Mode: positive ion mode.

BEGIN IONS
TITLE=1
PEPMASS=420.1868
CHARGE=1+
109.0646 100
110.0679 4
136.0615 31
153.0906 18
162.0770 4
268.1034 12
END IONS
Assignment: Tentative formulas, best first: C19H26N5O6+ 0.51. The first would be C19H25N5O6 as [M+H]+. Under C19H26N5O6+: peaks explained: 268.1034 C10H14N5O4+, 153.0906 C9H13O2+, 136.0615 C5H6N5+, 109.0646 C7H9O+. RT = 199 s

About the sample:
Organism listed for the study: Alternaria
MS platform: Q Exactive
Extract: ethyl acetate
Method: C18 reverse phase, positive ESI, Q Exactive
Material: fungal culture extract
Time: 3 weeks
Title: Chemical and Genetic Fungal Diversity
